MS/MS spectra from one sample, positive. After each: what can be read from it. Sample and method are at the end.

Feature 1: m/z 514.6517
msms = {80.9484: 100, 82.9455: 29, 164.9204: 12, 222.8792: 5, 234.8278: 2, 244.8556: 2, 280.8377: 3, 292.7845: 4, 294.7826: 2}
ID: Likely inorganic or metal-containing ion. RT = 0.7 min

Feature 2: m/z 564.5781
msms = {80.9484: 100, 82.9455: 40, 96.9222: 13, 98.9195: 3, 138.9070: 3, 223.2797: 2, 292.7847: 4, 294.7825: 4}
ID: Likely inorganic or metal-containing ion. RT = 0.7 min

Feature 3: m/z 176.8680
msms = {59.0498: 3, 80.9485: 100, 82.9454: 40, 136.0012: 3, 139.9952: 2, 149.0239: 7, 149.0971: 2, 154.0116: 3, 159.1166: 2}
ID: Likely inorganic or metal-containing ion. RT = 0.7 min

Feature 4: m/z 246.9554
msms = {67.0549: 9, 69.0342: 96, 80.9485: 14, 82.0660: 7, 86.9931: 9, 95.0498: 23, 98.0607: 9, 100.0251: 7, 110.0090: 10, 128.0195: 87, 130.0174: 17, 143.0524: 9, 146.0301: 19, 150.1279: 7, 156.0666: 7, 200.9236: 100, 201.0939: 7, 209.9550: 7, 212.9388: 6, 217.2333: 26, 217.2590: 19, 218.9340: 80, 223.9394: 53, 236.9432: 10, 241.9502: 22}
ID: Likely inorganic or metal-containing ion. RT = 0.8 min

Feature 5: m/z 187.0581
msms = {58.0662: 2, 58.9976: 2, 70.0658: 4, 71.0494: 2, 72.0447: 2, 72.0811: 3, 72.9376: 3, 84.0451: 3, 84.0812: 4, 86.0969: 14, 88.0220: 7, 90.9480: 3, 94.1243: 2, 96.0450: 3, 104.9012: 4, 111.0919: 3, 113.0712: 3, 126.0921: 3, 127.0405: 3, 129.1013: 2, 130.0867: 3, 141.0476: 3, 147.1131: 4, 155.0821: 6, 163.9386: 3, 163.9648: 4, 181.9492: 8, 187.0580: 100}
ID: Low-mass fragments fit 113.0712 C5H9N2O+, 96.0450 C5H6NO+, 84.0451 C4H6NO+, 71.0494 C4H7O+. RT = 0.8 min

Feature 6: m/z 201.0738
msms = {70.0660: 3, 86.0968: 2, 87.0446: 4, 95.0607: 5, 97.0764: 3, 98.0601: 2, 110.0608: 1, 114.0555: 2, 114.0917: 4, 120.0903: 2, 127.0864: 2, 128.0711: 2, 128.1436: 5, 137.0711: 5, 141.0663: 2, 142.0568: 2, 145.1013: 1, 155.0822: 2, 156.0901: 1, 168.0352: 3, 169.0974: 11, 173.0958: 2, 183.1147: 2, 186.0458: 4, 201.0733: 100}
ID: Low-mass fragments fit 155.0822 C7H11N2O2+, 141.0663 C6H9N2O2+, 137.0711 C7H9N2O+, 128.0711 C6H10NO2+, 110.0608 C6H8NO+, 98.0601 C5H8NO+, 97.0764 C5H9N2+, 95.0607 C5H7N2+, 87.0446 C4H7O2+. RT = 0.8 min

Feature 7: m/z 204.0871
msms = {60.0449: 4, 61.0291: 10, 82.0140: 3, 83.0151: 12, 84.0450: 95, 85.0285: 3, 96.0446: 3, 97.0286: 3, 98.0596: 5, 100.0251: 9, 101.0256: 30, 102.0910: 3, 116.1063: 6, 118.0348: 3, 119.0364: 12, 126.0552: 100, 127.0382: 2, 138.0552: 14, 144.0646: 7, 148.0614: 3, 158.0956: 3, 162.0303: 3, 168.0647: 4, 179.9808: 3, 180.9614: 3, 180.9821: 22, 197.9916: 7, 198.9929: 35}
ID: Ion formula probably C8H14NO5+. RT = 0.9 min.
Peak formulas, by exact mass: 61.0291 C2H5O2+; 84.0450 C4H6NO+; 98.0596 C5H8NO+; 119.0364 C7H5NO+•; 126.0552 C6H8NO2+ loss of C2H6O3; 138.0552 C7H8NO2+ loss of CH6O3

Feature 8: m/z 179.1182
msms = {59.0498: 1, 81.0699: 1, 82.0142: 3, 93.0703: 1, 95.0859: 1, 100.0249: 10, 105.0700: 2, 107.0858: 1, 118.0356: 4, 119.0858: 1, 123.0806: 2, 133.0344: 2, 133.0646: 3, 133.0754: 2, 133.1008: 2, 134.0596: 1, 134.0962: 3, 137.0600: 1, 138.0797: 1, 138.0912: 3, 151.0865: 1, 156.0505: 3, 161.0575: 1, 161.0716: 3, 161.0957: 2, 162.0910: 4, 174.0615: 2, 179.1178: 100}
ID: Precursor loses NH3 to 162.0910, C2H4 to 151.0865, CH3NO to 134.0962. Low-mass fragments fit 123.0806 C8H11O+, 119.0858 C9H11+, 107.0858 C8H11+, 105.0700 C8H9+, 95.0859 C7H11+, 93.0703 C7H9+, 81.0699 C6H9+, 59.0498 C3H7O+. RT = 0.9 min

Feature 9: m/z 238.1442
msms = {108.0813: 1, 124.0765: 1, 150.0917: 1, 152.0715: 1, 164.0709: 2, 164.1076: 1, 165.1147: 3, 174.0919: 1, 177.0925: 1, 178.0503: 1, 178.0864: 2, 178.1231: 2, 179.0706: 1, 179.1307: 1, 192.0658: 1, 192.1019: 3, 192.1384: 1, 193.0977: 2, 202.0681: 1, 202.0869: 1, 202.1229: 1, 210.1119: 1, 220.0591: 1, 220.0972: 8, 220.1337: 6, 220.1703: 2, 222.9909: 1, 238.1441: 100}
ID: Ion formula C13H20NO3+; adduct and structure open. RT = 1.0 min.
Peak formulas, by exact mass: 108.0813 C7H10N+; 124.0765 C7H10NO+; 150.0917 C9H12NO+ loss of C4H8O2; 152.0715 C8H10NO2+ loss of C5H10O; 164.0709 C9H10NO2+ loss of C4H10O; 164.1076 C10H14NO+ loss of C3H6O2; 165.1147 C10H15NO+•; 174.0919 C11H12NO+ loss of C2H8O2; 177.0925 C11H13O2+ loss of C2H7NO; 178.0864 C10H12NO2+ loss of C3H8O; 178.1231 C11H16NO+ loss of C2H4O2; 179.0706 C10H11O3+ loss of C3H9N; 179.1307 C11H17NO+•; 192.1019 C11H14NO2+ loss of C2H6O; 192.1384 C12H18NO+ loss of CH2O2; 202.1229 C13H16NO+ loss of 2 H2O; 220.1337 C13H18NO2+ loss of H2O; 238.1441 C13H20NO3+ precursor

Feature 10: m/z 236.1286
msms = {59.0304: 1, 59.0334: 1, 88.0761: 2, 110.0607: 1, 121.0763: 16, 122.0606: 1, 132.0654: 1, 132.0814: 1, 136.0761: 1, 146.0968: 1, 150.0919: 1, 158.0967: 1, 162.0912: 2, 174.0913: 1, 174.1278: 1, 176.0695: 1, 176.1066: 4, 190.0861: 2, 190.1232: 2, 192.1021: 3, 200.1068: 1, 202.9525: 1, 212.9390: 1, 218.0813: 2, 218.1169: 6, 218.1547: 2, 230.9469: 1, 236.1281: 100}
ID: Ion formula probably C13H18NO3+. RT = 1.0 min

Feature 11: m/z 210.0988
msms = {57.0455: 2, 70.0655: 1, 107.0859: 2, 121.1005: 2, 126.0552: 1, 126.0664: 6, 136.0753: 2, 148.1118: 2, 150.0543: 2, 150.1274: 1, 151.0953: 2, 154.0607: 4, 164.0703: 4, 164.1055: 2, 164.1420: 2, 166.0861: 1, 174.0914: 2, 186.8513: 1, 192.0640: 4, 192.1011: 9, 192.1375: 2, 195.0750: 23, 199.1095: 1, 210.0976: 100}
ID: Low-mass fragments fit 126.0664 C5H8N3O+, 107.0859 C8H11+. RT = 1.1 min

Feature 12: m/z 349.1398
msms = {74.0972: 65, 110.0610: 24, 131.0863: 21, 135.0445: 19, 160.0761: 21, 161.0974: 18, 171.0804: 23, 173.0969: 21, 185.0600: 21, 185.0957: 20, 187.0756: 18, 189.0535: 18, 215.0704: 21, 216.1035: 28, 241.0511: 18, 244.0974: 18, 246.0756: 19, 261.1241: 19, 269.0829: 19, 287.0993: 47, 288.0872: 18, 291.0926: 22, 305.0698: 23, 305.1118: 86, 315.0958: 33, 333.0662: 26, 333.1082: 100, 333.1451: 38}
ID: Low-mass fragments fit 131.0863 C10H11+, 74.0972 C4H12N+. RT = 1.3 min

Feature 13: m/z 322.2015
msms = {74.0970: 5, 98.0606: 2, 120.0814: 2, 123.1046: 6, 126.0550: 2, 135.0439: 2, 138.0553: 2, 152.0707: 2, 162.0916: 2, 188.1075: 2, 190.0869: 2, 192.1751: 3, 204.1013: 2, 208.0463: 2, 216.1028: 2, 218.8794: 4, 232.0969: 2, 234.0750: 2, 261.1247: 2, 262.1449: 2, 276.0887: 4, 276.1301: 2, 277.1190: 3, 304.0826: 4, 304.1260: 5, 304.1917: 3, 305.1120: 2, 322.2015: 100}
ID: Ion formula C18H28NO4+; adduct and structure open. RT = 1.4 min

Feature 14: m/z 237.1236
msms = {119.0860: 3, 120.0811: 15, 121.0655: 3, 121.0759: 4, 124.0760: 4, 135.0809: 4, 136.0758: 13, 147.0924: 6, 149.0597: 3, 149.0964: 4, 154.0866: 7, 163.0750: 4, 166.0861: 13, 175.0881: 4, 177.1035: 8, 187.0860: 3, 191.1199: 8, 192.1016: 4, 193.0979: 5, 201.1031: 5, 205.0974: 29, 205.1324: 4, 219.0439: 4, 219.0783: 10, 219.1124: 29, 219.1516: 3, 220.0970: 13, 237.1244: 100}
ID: Ion formula C12H17N2O3+; adduct and structure open. RT = 1.5 min.
Peak formulas, by exact mass: 119.0860 C9H11+; 120.0811 C8H10N+; 121.0655 C8H9O+; 121.0759 C7H9N2+; 124.0760 C7H10NO+; 135.0809 C9H11O+; 136.0758 C8H10NO+; 147.0924 C9H11N2+ loss of C3H6O3; 149.0597 C9H9O2+ loss of C3H8N2O; 149.0964 C10H13O+ loss of C2H4N2O2; 154.0866 C8H12NO2+ loss of C4H5NO; 163.0750 C10H11O2+ loss of C2H6N2O; 166.0861 C9H12NO2+ loss of C3H5NO; 175.0881 C10H11N2O+ loss of C2H6O2; 177.1035 C10H13N2O+ loss of C2H4O2; 192.1016 C11H14NO2+ loss of CH3NO; 193.0979 C10H13N2O2+ loss of C2H4O; 201.1031 C12H13N2O+ loss of 2 H2O; 205.0974 C11H13N2O2+ loss of CH4O; 220.0970 C12H14NO3+ loss of NH3; 237.1244 C12H17N2O3+ precursor

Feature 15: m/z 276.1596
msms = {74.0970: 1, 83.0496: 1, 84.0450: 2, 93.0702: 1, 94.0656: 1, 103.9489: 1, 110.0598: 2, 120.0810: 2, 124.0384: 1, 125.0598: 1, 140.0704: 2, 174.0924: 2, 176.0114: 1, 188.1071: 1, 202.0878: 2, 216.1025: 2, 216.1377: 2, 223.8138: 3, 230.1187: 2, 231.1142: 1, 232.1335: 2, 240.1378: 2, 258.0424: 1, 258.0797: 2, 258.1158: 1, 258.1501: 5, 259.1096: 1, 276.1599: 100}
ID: C16H22NO3+; most likely C16H21NO3 as [M+H]+. No structure assigned. RT = 1.6 min.
Peak formulas, by exact mass: 74.0970 C4H12N+; 83.0496 C5H7O+; 84.0450 C4H6NO+; 93.0702 C7H9+; 94.0656 C6H8N+; 110.0598 C6H8NO+; 120.0810 C8H10N+; 125.0598 C7H9O2+; 140.0704 C7H10NO2+; 174.0924 C11H12NO+; 188.1071 C12H14NO+ loss of C4H8O2; 202.0878 C12H12NO2+ loss of C4H10O; 216.1025 C13H14NO2+ loss of C3H8O; 230.1187 C14H16NO2+ loss of C2H6O; 232.1335 C14H18NO2+ loss of C2H4O; 258.1501 C16H20NO2+ loss of H2O; 276.1599 C16H22NO3+ precursor

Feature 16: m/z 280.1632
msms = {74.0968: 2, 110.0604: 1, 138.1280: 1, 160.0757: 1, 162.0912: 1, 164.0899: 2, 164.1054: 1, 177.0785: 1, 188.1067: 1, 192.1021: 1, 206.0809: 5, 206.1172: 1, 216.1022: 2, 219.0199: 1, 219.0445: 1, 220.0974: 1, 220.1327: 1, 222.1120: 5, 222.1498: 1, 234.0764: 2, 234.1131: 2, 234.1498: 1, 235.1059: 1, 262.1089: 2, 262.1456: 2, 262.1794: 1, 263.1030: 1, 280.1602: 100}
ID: Precursor loses C2H7N to 235.1059. Low-mass fragments fit 138.1280 C9H16N+, 110.0604 C6H8NO+, 74.0968 C4H12N+. RT = 1.6 min

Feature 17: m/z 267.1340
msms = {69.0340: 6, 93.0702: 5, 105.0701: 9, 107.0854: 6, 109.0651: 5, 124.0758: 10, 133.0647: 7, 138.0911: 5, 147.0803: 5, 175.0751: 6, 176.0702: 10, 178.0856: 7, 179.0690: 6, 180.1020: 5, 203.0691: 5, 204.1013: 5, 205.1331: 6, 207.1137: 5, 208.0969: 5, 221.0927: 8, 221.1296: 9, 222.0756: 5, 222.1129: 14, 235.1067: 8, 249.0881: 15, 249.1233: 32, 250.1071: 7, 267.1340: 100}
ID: Ion formula C13H19N2O4+; adduct and structure open. RT = 1.7 min.
Peak formulas, by exact mass: 69.0340 C4H5O+; 93.0702 C7H9+; 105.0701 C8H9+; 107.0854 C8H11+; 109.0651 C7H9O+; 124.0758 C7H10NO+; 133.0647 C9H9O+; 138.0911 C8H12NO+; 147.0803 C10H11O+; 175.0751 C11H11O2+ loss of C2H8N2O2; 180.1020 C10H14NO2+ loss of C3H5NO2; 207.1137 C11H15N2O2+ loss of C2H4O2; 208.0969 C11H14NO3+ loss of C2H5NO; 221.0927 C11H13N2O3+ loss of C2H6O; 221.1296 C12H17N2O2+ loss of CH2O2; 222.1129 C12H16NO3+ loss of CH3NO; 267.1340 C13H19N2O4+ precursor

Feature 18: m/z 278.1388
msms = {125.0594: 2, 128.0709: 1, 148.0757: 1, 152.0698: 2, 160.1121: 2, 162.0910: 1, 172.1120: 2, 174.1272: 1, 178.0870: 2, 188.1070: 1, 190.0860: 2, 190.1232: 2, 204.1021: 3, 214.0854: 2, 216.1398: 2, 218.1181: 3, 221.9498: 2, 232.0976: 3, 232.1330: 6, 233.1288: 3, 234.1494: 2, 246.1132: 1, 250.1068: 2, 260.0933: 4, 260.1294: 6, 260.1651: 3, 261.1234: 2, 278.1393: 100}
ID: C15H20NO4+; most likely C15H19NO4 as [M+H]+. No structure assigned. RT = 1.7 min.
Peak formulas, by exact mass: 125.0594 C7H9O2+; 128.0709 C6H10NO2+; 148.0757 C9H10NO+; 160.1121 C11H14N+; 162.0910 C10H12NO+; 172.1120 C12H14N+; 178.0870 C10H12NO2+; 188.1070 C12H14NO+ loss of C3H6O3; 190.0860 C11H12NO2+ loss of C4H8O2; 190.1232 C12H16NO+ loss of C3H4O3; 204.1021 C12H14NO2+ loss of C3H6O2; 216.1398 C14H18NO+ loss of CH2O3; 218.1181 C13H16NO2+ loss of C2H4O2; 232.0976 C13H14NO3+ loss of C2H6O; 234.1494 C14H20NO2+ loss of CO2; 246.1132 C14H16NO3+ loss of CH4O; 260.1294 C15H18NO3+ loss of H2O; 278.1393 C15H20NO4+ precursor

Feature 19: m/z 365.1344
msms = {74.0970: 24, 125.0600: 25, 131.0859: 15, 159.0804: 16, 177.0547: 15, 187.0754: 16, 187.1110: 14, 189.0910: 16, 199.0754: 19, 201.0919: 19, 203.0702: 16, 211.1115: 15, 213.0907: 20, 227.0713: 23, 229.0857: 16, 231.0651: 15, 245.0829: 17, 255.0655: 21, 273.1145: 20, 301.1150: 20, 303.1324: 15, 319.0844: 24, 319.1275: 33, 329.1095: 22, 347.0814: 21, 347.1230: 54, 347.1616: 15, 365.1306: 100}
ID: Low-mass fragments fit 131.0859 C10H11+, 125.0600 C7H9O2+, 74.0970 C4H12N+. RT = 1.9 min

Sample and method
Source given for the study: environmental samples
MS platform: Q Exactive HF
Study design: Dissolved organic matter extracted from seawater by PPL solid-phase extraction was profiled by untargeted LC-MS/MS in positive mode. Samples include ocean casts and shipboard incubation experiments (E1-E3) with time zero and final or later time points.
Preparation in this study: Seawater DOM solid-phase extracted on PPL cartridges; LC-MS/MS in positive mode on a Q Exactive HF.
Material: seawater dissolved organic matter
Method: LC-MS/MS positive mode, Q Exactive HF
Extract: PPL solid-phase extraction
Setting: incubation experiment E1
Project: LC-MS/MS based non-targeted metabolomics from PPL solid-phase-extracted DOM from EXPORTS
Tags: DOM, LC-MS/MS
